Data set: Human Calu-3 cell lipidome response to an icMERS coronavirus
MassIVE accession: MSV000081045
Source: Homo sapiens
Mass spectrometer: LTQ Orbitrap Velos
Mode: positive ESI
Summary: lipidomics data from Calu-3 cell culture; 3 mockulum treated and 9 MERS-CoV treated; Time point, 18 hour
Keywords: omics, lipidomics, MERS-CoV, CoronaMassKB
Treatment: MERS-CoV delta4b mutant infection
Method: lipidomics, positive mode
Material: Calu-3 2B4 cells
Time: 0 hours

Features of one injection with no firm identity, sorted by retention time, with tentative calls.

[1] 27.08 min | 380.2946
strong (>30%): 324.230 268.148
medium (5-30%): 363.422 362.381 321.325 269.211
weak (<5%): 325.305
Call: The ion is C26H38NO+. This scan alone may not settle the call.

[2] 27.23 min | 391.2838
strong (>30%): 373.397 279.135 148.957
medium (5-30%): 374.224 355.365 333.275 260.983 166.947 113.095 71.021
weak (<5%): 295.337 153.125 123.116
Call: Ion formula probably C24H39O4+. Some main peaks are unassigned, so the spectrum may be mixed.

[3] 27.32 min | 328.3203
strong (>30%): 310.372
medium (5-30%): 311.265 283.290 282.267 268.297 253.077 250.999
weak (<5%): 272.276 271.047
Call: Ion formula probably C20H42NO2+. Some main peaks are unassigned, so the spectrum may be mixed.

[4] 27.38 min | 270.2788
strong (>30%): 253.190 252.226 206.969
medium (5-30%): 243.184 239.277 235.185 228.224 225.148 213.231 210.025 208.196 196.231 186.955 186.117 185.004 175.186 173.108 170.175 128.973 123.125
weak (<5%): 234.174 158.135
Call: Ion formula probably C17H36NO+. Some main peaks are unassigned, so the spectrum may be mixed.

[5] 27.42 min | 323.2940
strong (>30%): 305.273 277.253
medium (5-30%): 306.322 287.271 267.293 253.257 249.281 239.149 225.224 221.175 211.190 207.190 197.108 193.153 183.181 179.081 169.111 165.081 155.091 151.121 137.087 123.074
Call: The ion is C21H39O2+. This scan alone may not settle the call. Some main peaks are unassigned, so the spectrum may be mixed.

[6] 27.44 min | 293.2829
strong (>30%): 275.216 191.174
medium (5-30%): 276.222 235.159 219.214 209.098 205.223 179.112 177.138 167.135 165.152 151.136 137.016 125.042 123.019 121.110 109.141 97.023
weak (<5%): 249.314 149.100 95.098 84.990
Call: The ion is C20H37O+. This scan alone may not settle the call. Some main peaks are unassigned, so the spectrum may be mixed.

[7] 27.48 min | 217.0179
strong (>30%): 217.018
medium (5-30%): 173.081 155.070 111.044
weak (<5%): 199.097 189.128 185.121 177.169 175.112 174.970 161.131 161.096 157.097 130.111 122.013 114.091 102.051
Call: Small ions: 111.044 C6H7O2+. No formula scored well. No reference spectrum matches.

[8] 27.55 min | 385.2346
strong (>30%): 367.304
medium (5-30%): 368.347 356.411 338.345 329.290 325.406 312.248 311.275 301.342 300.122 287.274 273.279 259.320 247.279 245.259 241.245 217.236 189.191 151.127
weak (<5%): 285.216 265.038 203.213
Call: Ion formula probably C22H34NaO4+. This scan alone may not settle the call. Some main peaks are unassigned, so the spectrum may be mixed.
